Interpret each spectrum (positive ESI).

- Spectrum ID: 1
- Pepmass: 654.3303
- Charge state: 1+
- 55.079   2
- 57.071   13 (C4H9+)
- 59.061   10
- 67.020   2
- 83.050   11 (C5H7O+)
- 88.113   100
- 89.116   2
- 91.928   12
- 91.935   7
- 102.129   3
- 103.040   2
- 104.108   5
- 147.117   9 (C11H15+)
- 184.074   4
- 259.170   18 (C17H23O2+)
- 260.174   3
- 337.024   29
- 393.086   9 (C15H23O8P2+)
- 469.120   3
- 496.155   8
- 525.181   21 (C25H35O8P2+)
- 555.172   5
- 572.152   4
- 581.247   36 (C29H43O8P2+ loss of C4H11N)
- 582.246   9
- 614.176   45
- 629.107   3
- 637.307   53 (C33H51O8P2+ loss of NH3)
- 638.310   10
-> Ion formula probably C33H54NO8P2+. tR 4.5 min.

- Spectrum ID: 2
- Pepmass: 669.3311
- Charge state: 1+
- 55.055   1
- 57.071   8 (C4H9+)
- 59.061   1
- 83.050   54 (C5H7O+)
- 91.055   1
- 91.930   7
- 102.128   2
- 104.108   1
- 105.071   1
- 129.071   2
- 147.117   10 (C11H15+)
- 175.016   5 (C6H8O4P+)
- 179.835   1
- 181.026   79 (C5H10O5P+)
- 182.029   2
- 189.032   25 (C7H10O4P+)
- 227.047   14 (C10H12O4P+)
- 236.298   1
- 239.048   2
- 241.063   7 (C11H14O4P+)
- 245.094   6 (C11H18O4P+)
- 257.059   4 (C11H14O5P+)
- 274.120   1
- 283.110   9 (C14H20O4P+)
- 313.120   36 (C15H22O5P+)
- 314.125   4
- 354.728   1
- 369.183   50 (C19H30O5P+)
- 370.187   6
- 370.416   1
- 501.147   1
- 557.208   16 (C26H39O9P2+)
- 584.967   1
- 613.270   22 (C30H47O9P2+ loss of C4H8)
- 614.271   2
- 669.332   100 (C34H55O9P2+ (precursor))
-> Ion C34H55O9P2+, likely [M+H]+ of C34H54O9P2; structure open. tR 4.5 min.
Ranked candidates for C34H54O9P2 [M+H]+: COP(=O)(OCC1(CO)COP(=O)(Oc2ccc(C(C)(C)C)cc2C(C)(C)C)OC1)Oc1ccc(C(C)(C)C)cc1C(C)(C)C (in silico) (0.19); other (0.81)

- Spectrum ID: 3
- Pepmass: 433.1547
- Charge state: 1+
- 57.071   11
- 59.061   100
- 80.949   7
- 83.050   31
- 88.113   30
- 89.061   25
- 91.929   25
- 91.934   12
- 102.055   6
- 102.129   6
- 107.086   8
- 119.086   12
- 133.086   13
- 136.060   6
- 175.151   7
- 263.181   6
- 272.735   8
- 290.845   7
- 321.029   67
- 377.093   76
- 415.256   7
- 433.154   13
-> Neutral losses: C4H8 to 377.093. Fragments with one fitting formula: 119.086 C9H11+, 107.086 C8H11+, 102.129 C6H16N+, 102.055 C4H8NO2+, 89.061 C4H9O2+, 88.113 C5H14N+, 59.061 C2H7N2+, 57.071 C4H9+. Often a marker: 89.061 (polyethylene glycol unit); isomers are possible. Formula: undetermined. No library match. tR 4.5 min.

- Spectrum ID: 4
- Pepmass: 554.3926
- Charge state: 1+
- 57.071   9 (C4H9+)
- 59.061   56 (C2H7N2+)
- 60.082   3
- 71.086   9 (C5H11+)
- 73.029   18 (C3H5O2+)
- 73.066   2
- 83.086   3
- 85.102   3
- 86.097   21 (C5H12N+)
- 87.045   4 (C4H7O2+)
- 88.113   49 (C5H14N+)
- 89.060   14
- 89.116   3
- 91.933   2
- 97.103   3
- 102.129   2
- 104.108   71 (C5H14NO+)
- 117.055   25 (C5H9O3+)
- 125.000   3
- 133.086   9
- 147.081   2
- 177.112   3
- 184.074   100
- 265.009   2
- 315.126   14
- 327.203   3
- 343.267   2
- 356.712   2
- 478.332   4
- 496.341   68 (C24H51NO7P+ loss of C2H6N2)
- 497.345   13
- 509.407   3
-> Ion formula probably C26H57N3O7P+. tR 4.6 min.

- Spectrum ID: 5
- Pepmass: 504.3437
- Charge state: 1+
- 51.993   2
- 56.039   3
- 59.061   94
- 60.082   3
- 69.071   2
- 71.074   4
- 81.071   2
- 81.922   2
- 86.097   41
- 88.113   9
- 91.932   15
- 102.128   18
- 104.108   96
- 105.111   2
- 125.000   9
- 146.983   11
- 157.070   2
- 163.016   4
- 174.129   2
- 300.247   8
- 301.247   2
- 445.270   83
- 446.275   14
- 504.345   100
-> The ion is C26H51NO6P+. Another ion of the same compound would help confirm this. tR 4.6 min.

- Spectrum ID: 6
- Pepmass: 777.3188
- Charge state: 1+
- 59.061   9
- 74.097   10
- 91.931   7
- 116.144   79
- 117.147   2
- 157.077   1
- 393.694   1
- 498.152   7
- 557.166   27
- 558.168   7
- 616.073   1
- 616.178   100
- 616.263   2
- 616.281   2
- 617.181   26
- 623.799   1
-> Fragments with one fitting formula: 116.144 C7H18N+, 74.097 C4H12N+, 59.061 C2H7N2+. Formula: undetermined. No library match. tR 4.6 min.

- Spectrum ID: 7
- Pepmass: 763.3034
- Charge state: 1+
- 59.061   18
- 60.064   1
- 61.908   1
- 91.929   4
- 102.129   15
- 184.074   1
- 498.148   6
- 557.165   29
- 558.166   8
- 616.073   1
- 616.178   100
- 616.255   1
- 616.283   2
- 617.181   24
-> Fragments with one fitting formula: 102.129 C6H16N+, 59.061 C2H7N2+. Formula: undetermined. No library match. tR 4.6 min.

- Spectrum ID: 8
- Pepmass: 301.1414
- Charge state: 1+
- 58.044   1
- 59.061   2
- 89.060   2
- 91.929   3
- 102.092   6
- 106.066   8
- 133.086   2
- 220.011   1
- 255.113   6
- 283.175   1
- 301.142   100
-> Fragments with one fitting formula: 106.066 C7H8N+, 89.060 C4H9O2+, 59.061 C2H7N2+. Often a marker: 89.060 (polyethylene glycol unit); isomers are possible. Formula: undetermined. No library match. tR 4.6 min.

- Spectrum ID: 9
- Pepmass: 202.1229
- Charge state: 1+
- 102.092   1
- 145.088   1
- 173.084   2
- 174.092   41 (C11H12NO+ loss of C2H4)
- 175.095   3
- 202.123   100 (C13H16NO+ (precursor))
-> Tentatively 6-ethoxy-2,4-dimethylquinoline, CCOc1ccc2nc(C)cc(C)c2c1 (C13H15NO, [M+H]+). tR 4.6 min.
Ranked candidates for C13H15NO [M+H]+: 6-ethoxy-2,4-dimethylquinoline, CCOc1ccc2nc(C)cc(C)c2c1 (0.67); other (0.33)

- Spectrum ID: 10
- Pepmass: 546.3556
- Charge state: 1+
- 57.034   1
- 57.071   6 (C4H9+)
- 59.061   3
- 67.055   2
- 71.086   7 (C5H11+)
- 81.070   3
- 83.086   1
- 85.102   4 (C6H13+)
- 86.097   21 (C5H12N+)
- 89.060   1
- 91.930   2
- 95.086   5 (C7H11+)
- 104.108   15 (C5H14NO+)
- 109.101   2
- 123.117   1
- 125.000   2
- 146.982   43 (C2H5NaO4P+)
- 184.074   7
- 185.072   11
- 228.232   1
- 229.061   45 (C8H15NaO4P+)
- 258.110   3
- 261.087   100 (C9H19NaO5P+)
- 341.306   21 (C21H41O3+)
- 342.309   3
- 487.281   20 (C23H45NaO7P+ loss of C3H9N)
- 488.283   3
- 514.309   3
- 546.354   46 (C26H54NNaO7P+ (precursor))
-> Probably LPC 18:0, C26H54NO7P, as [M+Na]+. tR 4.6 min.

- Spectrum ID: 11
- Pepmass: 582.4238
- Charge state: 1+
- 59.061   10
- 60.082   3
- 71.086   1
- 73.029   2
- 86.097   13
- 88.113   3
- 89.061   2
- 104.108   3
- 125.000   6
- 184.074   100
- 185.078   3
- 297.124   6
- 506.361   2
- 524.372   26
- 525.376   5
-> Fragments with one fitting formula: 86.097 C5H12N+, 59.061 C2H7N2+. Formula: undetermined. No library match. tR 4.7 min.

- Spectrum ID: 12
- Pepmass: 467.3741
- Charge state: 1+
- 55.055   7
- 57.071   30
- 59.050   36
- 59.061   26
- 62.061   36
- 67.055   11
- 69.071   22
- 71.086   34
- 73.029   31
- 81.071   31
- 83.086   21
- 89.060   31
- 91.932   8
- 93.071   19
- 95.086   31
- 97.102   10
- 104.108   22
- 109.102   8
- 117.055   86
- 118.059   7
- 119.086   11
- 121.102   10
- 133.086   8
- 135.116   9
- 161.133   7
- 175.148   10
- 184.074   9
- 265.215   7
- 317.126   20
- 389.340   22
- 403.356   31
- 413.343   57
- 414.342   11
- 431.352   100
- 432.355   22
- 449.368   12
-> Neutral losses: H2O to 449.368. Fragments with one fitting formula: 161.133 C12H17+, 121.102 C9H13+, 119.086 C9H11+, 117.055 C5H9O3+, 109.102 C8H13+, 104.108 C5H14NO+, 97.102 C7H13+, 95.086 C7H11+, 93.071 C7H9+, 89.060 C4H9O2+, 83.086 C6H11+, 81.071 C6H9+, 73.029 C3H5O2+, 71.086 C5H11+, 69.071 C5H9+, 67.055 C5H7+, 62.061 C2H8NO+, 59.061 C2H7N2+, 59.050 C3H7O+, 57.071 C4H9+, 55.055 C4H7+. Often a marker: 104.108 (choline), 89.060 (polyethylene glycol unit); isomers are possible. Formula: undetermined. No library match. tR 4.7 min.

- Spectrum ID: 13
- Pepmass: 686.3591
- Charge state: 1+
- 57.071   3
- 73.048   1
- 83.050   19 (C5H7O+)
- 91.059   2
- 147.117   4
- 175.016   2
- 181.026   28 (C5H10O5P+)
- 189.032   8 (C7H10O4P+)
- 227.047   6 (C10H12O4P+)
- 241.063   2
- 245.094   3
- 257.057   1
- 283.110   4 (C14H20O4P+)
- 313.121   14 (C15H22O5P+)
- 314.124   2
- 369.183   25 (C19H30O5P+)
- 370.186   3
- 501.147   1
- 557.208   9 (C26H39O9P2+)
- 558.212   2
- 613.270   13 (C30H47O9P2+ loss of C4H11N)
- 614.273   3
- 669.333   100 (C34H55O9P2+ loss of NH3)
- 670.336   26
-> Ion C34H58NO9P2+, likely [M+NH4]+ of C34H54O9P2; structure open. tR 4.7 min.

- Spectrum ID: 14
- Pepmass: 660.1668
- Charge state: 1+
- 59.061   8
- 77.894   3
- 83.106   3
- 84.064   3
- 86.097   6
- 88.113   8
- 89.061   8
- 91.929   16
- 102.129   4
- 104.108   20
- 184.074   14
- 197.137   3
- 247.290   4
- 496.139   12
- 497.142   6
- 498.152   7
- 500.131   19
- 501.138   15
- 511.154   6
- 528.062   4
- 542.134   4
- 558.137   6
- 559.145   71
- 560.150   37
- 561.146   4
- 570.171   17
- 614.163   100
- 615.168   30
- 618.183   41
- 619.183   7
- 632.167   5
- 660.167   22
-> Neutral losses: CH2O2 to 614.163. Fragments with one fitting formula: 104.108 C5H14NO+, 89.061 C4H9O2+, 88.113 C5H14N+, 86.097 C5H12N+, 59.061 C2H7N2+. Often a marker: 104.108 (choline); isomers are possible. Formula: undetermined. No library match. tR 4.7 min.

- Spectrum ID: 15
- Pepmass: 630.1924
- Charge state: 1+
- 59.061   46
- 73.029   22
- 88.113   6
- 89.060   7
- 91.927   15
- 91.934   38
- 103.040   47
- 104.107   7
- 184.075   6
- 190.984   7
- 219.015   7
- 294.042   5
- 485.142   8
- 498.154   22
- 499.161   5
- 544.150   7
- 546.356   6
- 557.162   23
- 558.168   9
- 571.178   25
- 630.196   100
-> Neutral losses: C5H8O4 to 498.154. Fragments with one fitting formula: 104.107 C5H14NO+, 103.040 C4H7O3+, 89.060 C4H9O2+, 88.113 C5H14N+, 73.029 C3H5O2+, 59.061 C2H7N2+. Often a marker: 89.060 (polyethylene glycol unit); isomers are possible. Formula: undetermined. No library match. tR 4.7 min.

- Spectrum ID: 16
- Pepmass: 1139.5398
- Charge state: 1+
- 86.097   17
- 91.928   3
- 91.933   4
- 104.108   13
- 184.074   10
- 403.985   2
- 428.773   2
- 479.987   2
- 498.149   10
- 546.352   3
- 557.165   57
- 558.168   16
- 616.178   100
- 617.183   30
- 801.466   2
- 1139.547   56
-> Fragments with one fitting formula: 104.108 C5H14NO+, 86.097 C5H12N+. Formula: undetermined. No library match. tR 4.7 min.

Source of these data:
Organism or sample type: Homo sapiens
Mass spectrometer: Q-Exactive
Study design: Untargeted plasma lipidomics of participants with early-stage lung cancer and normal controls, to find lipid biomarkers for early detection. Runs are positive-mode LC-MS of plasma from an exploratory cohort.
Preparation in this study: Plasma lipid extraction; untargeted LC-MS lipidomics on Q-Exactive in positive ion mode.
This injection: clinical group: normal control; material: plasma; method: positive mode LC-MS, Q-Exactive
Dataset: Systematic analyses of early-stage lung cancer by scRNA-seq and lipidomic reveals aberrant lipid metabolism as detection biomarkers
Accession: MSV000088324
